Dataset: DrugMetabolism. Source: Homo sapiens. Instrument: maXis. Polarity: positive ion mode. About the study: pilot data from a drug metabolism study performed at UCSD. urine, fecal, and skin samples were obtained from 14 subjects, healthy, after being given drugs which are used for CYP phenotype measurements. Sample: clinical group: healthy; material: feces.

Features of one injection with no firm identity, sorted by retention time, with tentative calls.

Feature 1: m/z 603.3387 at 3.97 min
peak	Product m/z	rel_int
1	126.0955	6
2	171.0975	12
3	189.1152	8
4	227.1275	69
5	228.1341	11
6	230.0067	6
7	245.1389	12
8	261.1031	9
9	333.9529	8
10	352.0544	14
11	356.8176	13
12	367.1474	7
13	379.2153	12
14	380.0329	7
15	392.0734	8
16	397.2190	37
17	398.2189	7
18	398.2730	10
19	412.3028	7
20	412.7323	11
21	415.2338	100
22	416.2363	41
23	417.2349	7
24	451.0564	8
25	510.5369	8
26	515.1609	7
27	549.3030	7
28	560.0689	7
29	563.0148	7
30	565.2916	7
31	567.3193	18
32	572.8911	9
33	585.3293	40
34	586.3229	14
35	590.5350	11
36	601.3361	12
Neutral losses: H2O to 585.3293, 2 H2O to 567.3193. Tentative composition C30H51O12+.

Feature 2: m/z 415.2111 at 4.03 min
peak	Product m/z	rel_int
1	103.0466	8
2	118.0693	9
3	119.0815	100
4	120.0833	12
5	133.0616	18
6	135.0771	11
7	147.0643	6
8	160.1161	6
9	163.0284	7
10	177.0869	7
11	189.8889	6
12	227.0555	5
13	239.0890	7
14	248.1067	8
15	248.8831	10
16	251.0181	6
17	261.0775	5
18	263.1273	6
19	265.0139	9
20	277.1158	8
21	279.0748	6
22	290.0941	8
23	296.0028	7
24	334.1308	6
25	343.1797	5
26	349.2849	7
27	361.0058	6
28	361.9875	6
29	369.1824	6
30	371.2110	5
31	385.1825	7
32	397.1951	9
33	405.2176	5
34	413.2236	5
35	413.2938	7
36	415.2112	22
The ion is C24H31O6+. A better scan would help confirm this. Some main peaks are unassigned, so the spectrum may be mixed.

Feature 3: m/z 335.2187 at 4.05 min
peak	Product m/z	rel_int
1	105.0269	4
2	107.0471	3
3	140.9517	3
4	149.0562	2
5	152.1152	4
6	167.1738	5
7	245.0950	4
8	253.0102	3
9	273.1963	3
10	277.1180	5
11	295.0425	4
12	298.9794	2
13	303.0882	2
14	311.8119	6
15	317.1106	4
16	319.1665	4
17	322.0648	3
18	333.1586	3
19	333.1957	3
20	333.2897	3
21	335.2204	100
Tentative composition C18H32NaO4+. A better scan would help confirm this.

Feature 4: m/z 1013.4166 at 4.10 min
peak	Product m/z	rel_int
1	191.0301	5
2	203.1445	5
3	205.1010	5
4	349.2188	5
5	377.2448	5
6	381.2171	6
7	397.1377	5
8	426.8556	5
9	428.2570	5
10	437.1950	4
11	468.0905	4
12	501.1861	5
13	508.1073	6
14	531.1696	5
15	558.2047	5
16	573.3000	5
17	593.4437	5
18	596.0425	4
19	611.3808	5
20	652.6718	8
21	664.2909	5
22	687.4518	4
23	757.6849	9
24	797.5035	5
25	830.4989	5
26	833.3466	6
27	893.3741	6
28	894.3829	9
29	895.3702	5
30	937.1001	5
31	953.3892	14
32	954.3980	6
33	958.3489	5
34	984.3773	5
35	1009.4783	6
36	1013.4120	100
Neutral losses: C2H4O2 to 953.3892, C6H12O6 to 833.3466. Tentative composition C46H70NaO23+. A better scan would help confirm this. (p = 0.72)

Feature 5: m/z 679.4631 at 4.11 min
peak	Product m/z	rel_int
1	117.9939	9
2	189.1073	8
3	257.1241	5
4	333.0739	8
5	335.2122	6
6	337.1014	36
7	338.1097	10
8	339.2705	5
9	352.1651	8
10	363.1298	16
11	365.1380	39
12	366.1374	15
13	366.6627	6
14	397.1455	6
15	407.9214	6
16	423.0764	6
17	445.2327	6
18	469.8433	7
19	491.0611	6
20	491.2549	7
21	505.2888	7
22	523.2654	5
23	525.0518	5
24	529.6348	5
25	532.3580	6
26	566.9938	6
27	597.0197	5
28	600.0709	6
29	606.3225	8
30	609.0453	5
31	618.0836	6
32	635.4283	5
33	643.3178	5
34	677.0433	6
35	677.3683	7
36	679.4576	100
Tentative composition C33H68NaO12+. This ion alone may not settle the call.

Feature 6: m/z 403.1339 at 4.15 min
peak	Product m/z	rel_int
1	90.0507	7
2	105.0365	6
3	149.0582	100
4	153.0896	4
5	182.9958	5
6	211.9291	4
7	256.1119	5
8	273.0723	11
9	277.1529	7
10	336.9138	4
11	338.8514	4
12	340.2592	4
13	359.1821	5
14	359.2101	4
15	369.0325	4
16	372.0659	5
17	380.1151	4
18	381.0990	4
Formula candidates: C20H23N2O5S+, score 0.11.

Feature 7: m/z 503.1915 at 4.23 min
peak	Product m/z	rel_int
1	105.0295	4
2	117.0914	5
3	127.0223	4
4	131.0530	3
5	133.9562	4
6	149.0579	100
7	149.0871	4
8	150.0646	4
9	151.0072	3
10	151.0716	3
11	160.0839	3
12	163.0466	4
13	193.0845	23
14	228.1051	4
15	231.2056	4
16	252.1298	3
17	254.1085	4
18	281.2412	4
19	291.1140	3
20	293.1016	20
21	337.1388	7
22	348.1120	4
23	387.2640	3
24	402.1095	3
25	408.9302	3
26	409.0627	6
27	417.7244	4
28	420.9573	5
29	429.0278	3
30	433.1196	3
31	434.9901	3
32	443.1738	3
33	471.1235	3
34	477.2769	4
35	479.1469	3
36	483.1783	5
Likely formula C26H30O10 ([M+H]+, ion C26H31O10+). A better scan would help confirm this. (p = 0.90).
Chance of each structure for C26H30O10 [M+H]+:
O=C(CCC(=O)OCCOCCOC(=O)c1ccccc1)OCCOCCOC(=O)c1ccccc1 (in silico) (0.20)
none of these (0.80)

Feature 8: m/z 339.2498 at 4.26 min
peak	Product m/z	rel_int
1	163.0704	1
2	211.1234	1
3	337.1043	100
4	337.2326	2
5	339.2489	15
Tentative composition C18H36NaO4+. A better scan would help confirm this. Some main peaks are unassigned, so the spectrum may be mixed.

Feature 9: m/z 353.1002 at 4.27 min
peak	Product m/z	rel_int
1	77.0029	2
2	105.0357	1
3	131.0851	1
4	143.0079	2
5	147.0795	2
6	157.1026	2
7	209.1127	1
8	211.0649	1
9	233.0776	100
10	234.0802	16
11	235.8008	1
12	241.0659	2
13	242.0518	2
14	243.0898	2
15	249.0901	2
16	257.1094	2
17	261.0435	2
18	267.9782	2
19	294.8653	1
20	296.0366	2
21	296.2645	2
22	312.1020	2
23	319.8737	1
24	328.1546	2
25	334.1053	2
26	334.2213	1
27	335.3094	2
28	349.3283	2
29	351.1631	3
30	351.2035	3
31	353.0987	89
Likely formula C18H18O6 ([M+Na]+, ion C18H18NaO6+). A better scan would help confirm this. (p = 0.84).
Chance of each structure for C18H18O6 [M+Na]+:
O=C(OCCOCCOC(=O)c1ccccc1O)c1ccccc1 (in silico) (0.18)
none of these (0.82)

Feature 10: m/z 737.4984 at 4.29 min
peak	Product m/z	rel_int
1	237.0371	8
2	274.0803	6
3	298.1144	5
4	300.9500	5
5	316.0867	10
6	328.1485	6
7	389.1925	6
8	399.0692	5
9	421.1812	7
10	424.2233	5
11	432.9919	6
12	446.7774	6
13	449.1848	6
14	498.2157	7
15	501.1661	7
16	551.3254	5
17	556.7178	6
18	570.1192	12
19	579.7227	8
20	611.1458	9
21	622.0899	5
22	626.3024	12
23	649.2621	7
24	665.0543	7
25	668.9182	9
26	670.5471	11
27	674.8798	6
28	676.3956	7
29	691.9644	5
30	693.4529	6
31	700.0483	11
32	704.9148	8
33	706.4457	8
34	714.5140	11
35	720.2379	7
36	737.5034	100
Tentative composition C36H74NaO13+. This ion alone may not settle the call.

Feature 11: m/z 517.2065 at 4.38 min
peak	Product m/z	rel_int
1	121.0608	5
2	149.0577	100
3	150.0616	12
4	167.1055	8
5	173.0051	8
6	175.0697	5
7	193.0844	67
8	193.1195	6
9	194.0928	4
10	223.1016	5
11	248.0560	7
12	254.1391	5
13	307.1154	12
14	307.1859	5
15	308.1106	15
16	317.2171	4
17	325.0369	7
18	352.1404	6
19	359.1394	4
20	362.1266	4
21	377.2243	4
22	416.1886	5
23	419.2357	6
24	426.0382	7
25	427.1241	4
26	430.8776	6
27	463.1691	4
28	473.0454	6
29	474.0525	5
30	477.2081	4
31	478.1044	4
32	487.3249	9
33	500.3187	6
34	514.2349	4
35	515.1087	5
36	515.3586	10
Tentative composition C27H33O10+. (p = 0.55)

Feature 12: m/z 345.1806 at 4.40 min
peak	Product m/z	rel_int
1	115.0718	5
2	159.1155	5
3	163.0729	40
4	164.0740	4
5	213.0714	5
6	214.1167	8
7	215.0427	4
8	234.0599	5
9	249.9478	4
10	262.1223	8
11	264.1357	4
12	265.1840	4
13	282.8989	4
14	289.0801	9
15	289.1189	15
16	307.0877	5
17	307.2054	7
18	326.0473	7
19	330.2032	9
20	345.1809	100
Neutral losses: C4H8 to 289.1189. Likely formula C19H24N2O4 ([M+H]+, ion C19H25N2O4+). A better scan would help confirm this. (p = 0.73)

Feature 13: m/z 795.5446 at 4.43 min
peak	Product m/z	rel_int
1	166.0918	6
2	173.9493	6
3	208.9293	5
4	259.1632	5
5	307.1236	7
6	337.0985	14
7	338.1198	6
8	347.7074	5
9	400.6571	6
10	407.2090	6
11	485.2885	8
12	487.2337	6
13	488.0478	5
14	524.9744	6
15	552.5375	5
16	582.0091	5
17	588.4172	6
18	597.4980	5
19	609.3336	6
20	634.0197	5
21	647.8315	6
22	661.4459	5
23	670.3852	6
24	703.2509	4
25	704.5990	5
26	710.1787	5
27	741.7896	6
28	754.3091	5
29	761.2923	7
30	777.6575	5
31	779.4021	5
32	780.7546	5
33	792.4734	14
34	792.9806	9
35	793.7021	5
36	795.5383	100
Tentative composition C39H80NaO14+. This ion alone may not settle the call.

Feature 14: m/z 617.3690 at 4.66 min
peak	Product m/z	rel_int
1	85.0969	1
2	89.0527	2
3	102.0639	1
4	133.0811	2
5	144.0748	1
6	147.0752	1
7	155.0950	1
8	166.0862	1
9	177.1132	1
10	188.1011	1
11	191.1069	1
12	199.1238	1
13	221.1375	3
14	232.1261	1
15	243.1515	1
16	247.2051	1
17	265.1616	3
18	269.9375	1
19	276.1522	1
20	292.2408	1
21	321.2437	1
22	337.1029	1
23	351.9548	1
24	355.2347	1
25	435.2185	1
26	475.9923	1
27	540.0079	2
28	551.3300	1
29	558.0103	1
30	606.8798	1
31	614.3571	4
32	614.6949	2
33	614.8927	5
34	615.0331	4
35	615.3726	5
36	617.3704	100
Tentative composition C28H57O14+. A better scan would help confirm this.

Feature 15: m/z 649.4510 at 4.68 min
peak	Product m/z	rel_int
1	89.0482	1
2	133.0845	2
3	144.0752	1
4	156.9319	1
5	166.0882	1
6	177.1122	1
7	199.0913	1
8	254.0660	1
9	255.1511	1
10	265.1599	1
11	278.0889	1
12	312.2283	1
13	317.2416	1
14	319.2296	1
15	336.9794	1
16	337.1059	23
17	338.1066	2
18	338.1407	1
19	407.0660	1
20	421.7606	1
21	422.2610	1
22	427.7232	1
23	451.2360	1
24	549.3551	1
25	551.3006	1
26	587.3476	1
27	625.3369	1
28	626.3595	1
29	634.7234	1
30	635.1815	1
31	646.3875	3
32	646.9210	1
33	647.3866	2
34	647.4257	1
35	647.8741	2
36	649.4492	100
Tentative composition C32H66NaO11+. This ion alone may not settle the call.
